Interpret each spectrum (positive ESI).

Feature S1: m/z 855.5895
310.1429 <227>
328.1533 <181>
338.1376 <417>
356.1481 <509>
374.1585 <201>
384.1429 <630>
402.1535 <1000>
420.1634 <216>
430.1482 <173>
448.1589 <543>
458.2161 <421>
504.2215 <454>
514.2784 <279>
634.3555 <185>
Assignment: Unassigned. tR 9.6 min.

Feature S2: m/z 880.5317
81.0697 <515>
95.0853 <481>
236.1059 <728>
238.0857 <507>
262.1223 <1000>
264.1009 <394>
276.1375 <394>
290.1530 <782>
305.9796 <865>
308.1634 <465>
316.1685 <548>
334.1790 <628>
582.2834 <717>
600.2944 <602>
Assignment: Low-mass fragments fit 95.0853 C7H11+, 81.0697 C6H9+. tR 9.6 min.

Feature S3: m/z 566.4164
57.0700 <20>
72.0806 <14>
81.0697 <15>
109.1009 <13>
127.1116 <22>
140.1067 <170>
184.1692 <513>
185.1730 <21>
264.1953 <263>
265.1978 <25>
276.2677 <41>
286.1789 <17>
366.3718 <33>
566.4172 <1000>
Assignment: Candidate ion formulas, none certain: C29H61NO7P+ (score 0.74, explains 87%). If right, neutral C29H60NO7P, [M+H]+. Under C29H61NO7P+: main product ions: 366.3718 C24H48NO+, 276.2677 C19H34N+, 264.1953 C16H26NO2+, 184.1692 C11H22NO+, 140.1067 C8H14NO+, 127.1116 C8H15O+. tR 9.6 min.

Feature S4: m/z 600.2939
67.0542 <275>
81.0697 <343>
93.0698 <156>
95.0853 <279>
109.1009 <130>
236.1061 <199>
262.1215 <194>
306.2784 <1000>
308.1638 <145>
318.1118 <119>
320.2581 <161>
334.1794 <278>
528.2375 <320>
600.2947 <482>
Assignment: Candidate ion formulas, none certain: C36H42NO7+ (score 0.87, explains 100%). If right, neutral C36H41NO7, [M+H]+. Under C36H42NO7+: assigned ions: 528.2375 C32H34NO6+, 334.1794 C22H24NO2+, 320.2581 C20H34NO2+, 318.1118 C20H16NO3+, 308.1638 C20H22NO2+, 262.1215 C18H16NO+, 236.1061 C16H14NO+, 109.1009 C8H13+, 95.0853 C7H11+, 93.0698 C7H9+, 81.0697 C6H9+, 67.0542 C5H7+. tR 9.8 min.

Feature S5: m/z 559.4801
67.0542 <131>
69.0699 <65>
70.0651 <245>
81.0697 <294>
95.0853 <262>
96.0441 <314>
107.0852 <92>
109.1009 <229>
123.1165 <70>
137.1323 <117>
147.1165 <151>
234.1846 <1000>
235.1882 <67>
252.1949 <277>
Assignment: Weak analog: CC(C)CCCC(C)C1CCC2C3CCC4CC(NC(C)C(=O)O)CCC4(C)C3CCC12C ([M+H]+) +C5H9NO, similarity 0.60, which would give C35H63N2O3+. Candidate ion formulas, none certain: C35H63N2O3+ (score 0.24, explains 97%). Low-mass fragments fit 147.1165 C11H15+, 137.1323 C10H17+, 123.1165 C9H15+, 109.1009 C8H13+, 107.0852 C8H11+, 96.0441 C5H6NO+, 95.0853 C7H11+, 81.0697 C6H9+, 70.0651 C4H8N+, 69.0699 C5H9+, 67.0542 C5H7+. Possible markers: 70.0651 (proline immonium). tR 10.0 min.

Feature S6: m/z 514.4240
67.0542 <76> <C5H7+>
68.0494 <94> <C4H6N+>
70.0650 <351> <C4H8N+>
81.0697 <190> <C6H9+>
95.0853 <218> <C7H11+>
96.0442 <529> <C5H6NO+>
107.0853 <86> <C8H11+>
109.1010 <229> <C8H13+>
137.1323 <119> <C10H17+>
147.1165 <155> <C11H15+>
165.1271 <70> <C11H17O+>
234.1846 <1000> <C15H24NO+>
235.1879 <77>
252.1952 <280> <C15H26NO2+>
Assignment: Tentative composition C33H56NO3+. (p = 0.82). tR 10.0 min.

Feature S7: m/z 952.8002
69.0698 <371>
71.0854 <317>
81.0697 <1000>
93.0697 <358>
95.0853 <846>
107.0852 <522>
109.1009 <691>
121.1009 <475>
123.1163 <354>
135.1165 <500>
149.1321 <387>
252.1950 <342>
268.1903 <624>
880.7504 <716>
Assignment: Low-mass fragments fit 149.1321 C11H17+, 135.1165 C10H15+, 123.1163 C9H15+, 121.1009 C9H13+, 109.1009 C8H13+, 107.0852 C8H11+, 95.0853 C7H11+, 93.0697 C7H9+, 81.0697 C6H9+, 71.0854 C5H11+, 69.0698 C5H9+. tR 10.1 min.

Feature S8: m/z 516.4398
70.0650 <130> <C4H8N+>
81.0697 <56> <C6H9+>
95.0853 <50> <C7H11+>
96.0442 <328> <C5H6NO+>
167.1432 <55> <C11H19O+>
234.1842 <87> <C15H24NO+>
236.2002 <1000> <C15H26NO+>
237.2030 <68>
251.0457 <45>
254.2110 <152> <C15H28NO2+>
307.1086 <83>
319.2263 <93> <C20H31O3+>
363.1710 <114>
475.2550 <54>
Assignment: C33H58NO3+; most likely C33H57NO3 as [M+H]+. No structure assigned. (p = 0.89). tR 10.4 min.

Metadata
Study organism: Alternaria
Acquired on: Q Exactive
Extract: ethyl acetate
Method: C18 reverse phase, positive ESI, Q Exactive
Material: fungal culture extract
Time: 3 weeks
Study: Chemical and Genetic Fungal Diversity
